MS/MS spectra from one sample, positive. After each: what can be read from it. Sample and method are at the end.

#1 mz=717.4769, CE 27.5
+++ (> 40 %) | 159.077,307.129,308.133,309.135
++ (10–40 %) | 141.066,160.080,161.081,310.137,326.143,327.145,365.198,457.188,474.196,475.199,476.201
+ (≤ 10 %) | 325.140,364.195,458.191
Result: Small ions: 159.077 C6H11N2O3+, 141.066 C6H9N2O2+. Ranked ion formulas (unconfirmed): C34H65N6O10+ 0.19. The spectrum may be mixed. Retention 3.4 min.

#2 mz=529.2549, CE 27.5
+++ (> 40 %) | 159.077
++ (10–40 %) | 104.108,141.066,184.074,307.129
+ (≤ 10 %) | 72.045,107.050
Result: Ion C28H37N2O8+, likely [M+H]+ of C28H36N2O8; structure open. (p = 0.88) The spectrum may be mixed. Retention 3.4 min.
Peaks:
72.045: C3H6NO+
104.108: C5H14NO+
107.050: C7H7O+
141.066: C6H9N2O2+
159.077: C6H11N2O3+
184.074: C9H12O4+•
307.129: C15H19N2O5+
Possible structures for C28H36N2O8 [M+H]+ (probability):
CC(C)(C)c1cc(CCC(=O)OCCNC(=O)C(=O)NCCOC(=O)CCc2ccc(O)cc2)ccc1O (in silico): 0.19
something else: 0.81

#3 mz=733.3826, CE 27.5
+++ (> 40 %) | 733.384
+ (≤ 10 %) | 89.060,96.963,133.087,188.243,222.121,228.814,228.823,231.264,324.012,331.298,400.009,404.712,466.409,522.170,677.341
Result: Small ions: 133.087 C6H13O3+, 89.060 C4H9O2+. Commonly read as 133.087 (polyethylene glycol unit), 89.060 (polyethylene glycol unit), though other structures fit. Retention 3.4 min.

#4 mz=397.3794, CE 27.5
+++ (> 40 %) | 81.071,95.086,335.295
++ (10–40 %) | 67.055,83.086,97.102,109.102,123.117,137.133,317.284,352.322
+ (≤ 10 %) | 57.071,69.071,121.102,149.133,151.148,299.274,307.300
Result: Neutral losses: C2H7N to 352.322. Small ions: 151.148 C11H19+, 149.133 C11H17+, 137.133 C10H17+, 123.117 C9H15+, 121.102 C9H13+, 109.102 C8H13+, 97.102 C7H13+, 95.086 C7H11+, 81.071 C6H9+. Ranked ion formulas (unconfirmed): C24H49N2O2+ 0.35. Retention 3.4 min.

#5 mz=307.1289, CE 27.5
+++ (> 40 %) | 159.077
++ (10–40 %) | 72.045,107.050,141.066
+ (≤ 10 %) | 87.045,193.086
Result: Best ion formula, uncertain: C15H19N2O5+. Possibly formed in the source. (p = 0.90). Retention 3.4 min.
Peaks:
72.045: C3H6NO+
87.045: C4H7O2+
107.050: C7H7O+
141.066: C6H9N2O2+
159.077: C6H11N2O3+
193.086: C11H13O3+

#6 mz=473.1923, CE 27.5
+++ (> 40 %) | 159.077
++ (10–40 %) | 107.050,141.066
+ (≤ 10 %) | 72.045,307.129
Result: Ion C24H29N2O8+, likely [M+H]+ of C24H28N2O8; structure open. (p = 0.81). Retention 3.4 min.
Peaks:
72.045: C3H6NO+
107.050: C7H7O+
141.066: C6H9N2O2+
159.077: C6H11N2O3+
307.129: C15H19N2O5+
Possible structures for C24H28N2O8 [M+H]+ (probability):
O=C(CCc1ccc(O)cc1)OCCNC(=O)C(=O)NCCOC(=O)CCc1ccc(O)cc1 (in silico): 0.20
something else: 0.80

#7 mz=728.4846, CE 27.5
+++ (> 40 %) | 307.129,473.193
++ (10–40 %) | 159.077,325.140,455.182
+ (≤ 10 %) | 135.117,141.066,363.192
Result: Small ions: 159.077 C6H11N2O3+, 141.066 C6H9N2O2+. Retention 3.4 min.

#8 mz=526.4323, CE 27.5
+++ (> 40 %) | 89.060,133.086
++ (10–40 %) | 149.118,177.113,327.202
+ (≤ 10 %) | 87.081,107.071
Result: Ion C27H60NO8+, likely [M+NH4]+ of C27H56O8; structure open. Likely class: Organooxygen compounds. (p = 0.89). Retention 3.4 min.
Peaks:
87.081: C5H11O+
107.071: C4H11O3+
149.118: C7H17O3+
327.202: C14H31O8+
Possible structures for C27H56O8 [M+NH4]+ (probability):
CCCCCCCCCCCCCOCCOCCOCCOCCOCCOCCOCCO: 0.13
CC(C)CCCCCCCCCCOCCOCCOCCOCCOCCOCCOCCO: 0.07
CCCCCCCCCCCC(C)OCCOCCOCCOCCOCCOCCOCCO (in silico): 0.04
something else: 0.76

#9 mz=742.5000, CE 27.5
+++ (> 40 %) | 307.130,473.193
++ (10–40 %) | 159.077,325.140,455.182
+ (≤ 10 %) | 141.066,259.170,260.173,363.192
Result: Small ions: 159.077 C6H11N2O3+, 141.066 C6H9N2O2+. Retention 3.4 min.

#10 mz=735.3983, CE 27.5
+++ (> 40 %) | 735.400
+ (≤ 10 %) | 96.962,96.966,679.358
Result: Best ion formula, uncertain: C40H60KN2O8+. Another ion of the same compound would help confirm this. Retention 3.4 min.

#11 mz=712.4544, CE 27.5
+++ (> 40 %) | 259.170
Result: Best ion formula, uncertain: C40H62N3O8+. Another ion of the same compound would help confirm this. (p = 0.75). Retention 3.4 min.
Peaks:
259.170: C17H23O2+

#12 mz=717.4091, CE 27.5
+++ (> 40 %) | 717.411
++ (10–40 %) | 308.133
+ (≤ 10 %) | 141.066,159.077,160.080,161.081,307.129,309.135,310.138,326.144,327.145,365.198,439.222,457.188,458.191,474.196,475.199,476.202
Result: Small ions: 159.077 C6H11N2O3+, 141.066 C6H9N2O2+. Retention 3.4 min.

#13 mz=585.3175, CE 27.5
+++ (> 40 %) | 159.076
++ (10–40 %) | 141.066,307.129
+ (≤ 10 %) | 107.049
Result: Likely CC(C)(C)c1cc(CCC(=O)OCCNC(=O)C(=O)NCCOC(=O)CCc2ccc(O)c(C(C)(C)C)c2)ccc1O (C32H44N2O8, [M+H]+). Likely class: Carboxylic acids and derivatives. (p = 0.72). Retention 3.4 min.
Peaks:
107.049: C7H7O+ hydroxybenzyl
141.066: C6H9N2O2+
159.076: C6H11N2O3+
307.129: C15H19N2O5+
Possible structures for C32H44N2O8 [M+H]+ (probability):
CC(C)(C)c1cc(CCC(=O)OCCNC(=O)C(=O)NCCOC(=O)CCc2ccc(O)c(C(C)(C)C)c2)ccc1O: 0.72
something else: 0.28

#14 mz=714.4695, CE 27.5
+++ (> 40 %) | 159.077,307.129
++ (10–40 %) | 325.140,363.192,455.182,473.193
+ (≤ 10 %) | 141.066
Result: Likely Antioxidant 697, CC(C)(C)c1cc(CCC(=O)OCCNC(=O)C(=O)NCCOC(=O)CCc2cc(C(C)(C)C)c(O)c(C(C)(C)C)c2)cc(C(C)(C)C)c1O (C40H60N2O8, [M+NH4]+). Likely class: Carboxylic acids and derivatives. (p = 0.84). Retention 3.4 min.
Peaks:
141.066: C6H9N2O2+
159.077: C6H11N2O3+
307.129: C15H19N2O5+
325.140: C15H21N2O6+
363.192: C19H27N2O5+
473.193: C24H29N2O8+
Possible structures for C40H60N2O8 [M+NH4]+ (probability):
Antioxidant 697, CC(C)(C)c1cc(CCC(=O)OCCNC(=O)C(=O)NCCOC(=O)CCc2cc(C(C)(C)C)c(O)c(C(C)(C)C)c2)cc(C(C)(C)C)c1O: 0.84
something else: 0.16

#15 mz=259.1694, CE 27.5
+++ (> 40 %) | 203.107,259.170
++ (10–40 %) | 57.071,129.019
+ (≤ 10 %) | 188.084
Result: Neutral losses: C4H8 to 203.107. Retention 3.4 min.

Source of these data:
Species: Homo sapiens
MS platform: Thermo Q Exactive Orbitrap
Run details: clinical group: healthy; extract: acetonitrile phase (polar lipids); material: adipose tissue; sample source: Abdominal WAT; extraction phase: ACN; chromatography: Reversed phase; Thermo Accucore C18 (150 x 2.1mm,2.6um)
Title: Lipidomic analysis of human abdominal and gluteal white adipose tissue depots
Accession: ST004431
